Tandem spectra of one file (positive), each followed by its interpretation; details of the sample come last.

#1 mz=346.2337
70.066 (70) [C4H8N+] 74.060 (125) [C3H8NO+] 86.097 (554) [C5H12N+] 101.071 (126) [C4H9N2O+] 132.102 (56) [C6H14NO2+] 140.071 (49) [C7H10NO2+] 142.123 (86) [C8H16NO+] 143.118 (67) [C7H15N2O+] 160.097 (51) [C7H14NO3+] 187.144 (1000) [C9H19N2O2+] 188.148 (102) 204.066 (85) 215.139 (310) [C10H19N2O3+] 233.149 (89) [C10H21N2O4+]
Call: Tentatively Thr-Leu-Ile, CCC(C)C(NC(=O)C(CC(C)C)NC(=O)C(N)C(C)O)C(=O)O or a related isomer (C16H31N3O5, [M+H]+). Likely class: Polypeptides. RT 135 s.
Chance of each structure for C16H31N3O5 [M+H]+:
- Thr-Ile-Ile, CCC(C)C(NC(=O)C(NC(=O)C(N)C(C)O)C(C)CC)C(=O)O 0.13
- Thr-Ile-Leu, CCC(C)C(NC(=O)C(N)C(C)O)C(=O)NC(CC(C)C)C(=O)O 0.07
- Thr-Leu-Ile, CCC(C)C(NC(=O)C(CC(C)C)NC(=O)C(N)C(C)O)C(=O)O 0.05
- none of these 0.75

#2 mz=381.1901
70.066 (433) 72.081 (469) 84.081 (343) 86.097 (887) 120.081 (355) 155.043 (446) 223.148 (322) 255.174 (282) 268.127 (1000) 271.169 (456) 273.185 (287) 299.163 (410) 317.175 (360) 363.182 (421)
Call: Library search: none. Formula: undetermined. Neutral losses: CH2O2 + H2O to 317.175. By mass alone: 120.081 C8H10N+, 86.097 C5H12N+, 84.081 C5H10N+, 72.081 C4H10N+, 70.066 C4H8N+. RT 136 s.

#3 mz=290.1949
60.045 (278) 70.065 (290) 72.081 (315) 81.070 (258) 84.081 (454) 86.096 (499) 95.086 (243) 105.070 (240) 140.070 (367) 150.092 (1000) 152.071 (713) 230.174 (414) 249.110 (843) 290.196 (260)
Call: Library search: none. Formula: undetermined. Neutral losses: C2H4O2 to 230.174. By mass alone: 105.070 C8H9+, 95.086 C7H11+, 86.096 C5H12N+, 84.081 C5H10N+, 81.070 C6H9+, 72.081 C4H10N+, 70.065 C4H8N+, 60.045 C2H6NO+. RT 136 s.

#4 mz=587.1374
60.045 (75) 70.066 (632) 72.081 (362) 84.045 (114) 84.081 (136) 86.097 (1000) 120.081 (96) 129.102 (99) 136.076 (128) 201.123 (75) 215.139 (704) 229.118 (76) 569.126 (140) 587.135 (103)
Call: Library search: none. Formula: undetermined. Neutral losses: H2O to 569.126. By mass alone: 120.081 C8H10N+, 86.097 C5H12N+, 84.081 C5H10N+, 84.045 C4H6NO+, 72.081 C4H10N+, 70.066 C4H8N+, 60.045 C2H6NO+. RT 136 s.

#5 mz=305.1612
69.070 (23) 70.066 (1000) [C4H8N+] 71.069 (54) 72.081 (40) [C4H10N+] 84.081 (22) 86.097 (102) [C5H12N+] 110.071 (29) 112.087 (540) [C5H10N3+] 113.091 (33) 116.071 (22) 202.086 (21) 246.076 (27) 265.104 (53) 305.160 (177) [C15H21N4O3+ precursor]
Call: Ion formula probably C15H21N4O3+. RT 137 s.
Chance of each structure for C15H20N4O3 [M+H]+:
- COc1cc(C=CC(=O)NC2CCCN2C(=N)N)ccc1O (in silico) 0.13
- none of these 0.87

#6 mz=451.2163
70.065 (373) [C4H8N+] 72.081 (553) [C4H10N+] 84.045 (177) [C4H6NO+] 84.081 (204) [C5H10N+] 86.097 (1000) [C5H12N+] 110.071 (135) [C5H8N3+] 116.071 (129) [C5H10NO2+] 120.081 (374) [C8H10N+] 129.102 (261) [C6H13N2O+] 136.076 (132) [C8H10NO+] 175.108 (112) [C7H15N2O3+] 200.127 (122) [C10H18NO3+] 272.112 (137) [C12H18NO6+] 290.123 (464) [C12H20NO7+]
Call: Ion C21H31N4O7+, likely [M+H]+ of C21H30N4O7; structure open. A better scan would help confirm this. RT 137 s.

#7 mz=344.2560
70.066 (56) [C4H8N+] 72.081 (226) [C4H10N+] 86.097 (1000) [C5H12N+] 87.100 (61) 89.060 (47) 132.102 (41) [C6H14NO2+] 133.086 (30) 185.165 (319) [C10H21N2O+] 186.169 (39) 199.181 (210) [C11H23N2O+] 200.184 (27) 213.160 (109) [C11H21N2O2+] 227.176 (107) [C12H23N2O2+] 231.171 (54) [C11H23N2O3+]
Call: Tentatively Val-Leu-Ile, CCC(C)C(NC(=O)C(CC(C)C)NC(=O)C(N)C(C)C)C(=O)O or a related isomer (C17H33N3O4, [M+H]+). Likely class: Polypeptides. RT 137 s.

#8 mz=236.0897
81.070 (80) [C6H9+] 84.081 (132) [C5H10N+] 95.085 (94) [C7H11+] 119.086 (77) [C9H11+] 120.081 (70) [C8H10N+] 135.117 (81) 136.037 (211) [C5H7NNaO2+] 137.096 (148) [C9H13O+ loss of CH2NNaO3] 165.091 (130) [C10H13O2+ loss of H2NNaO2] 177.055 (147) [C10H9O3+ loss of H6NNaO] 183.102 (101) [C10H15O3+ loss of NNaO] 201.112 (166) 217.098 (84) 236.090 (1000) [C10H15NNaO4+ precursor]
Call: Ion formula probably C10H15NNaO4+. RT 137 s.

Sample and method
Organism or sample type: Mus musculus
Instrument: Q Exactive
Strain: C57BL/6N
Material: feces
Method: C18 UHPLC, Q Exactive, positive mode
Title: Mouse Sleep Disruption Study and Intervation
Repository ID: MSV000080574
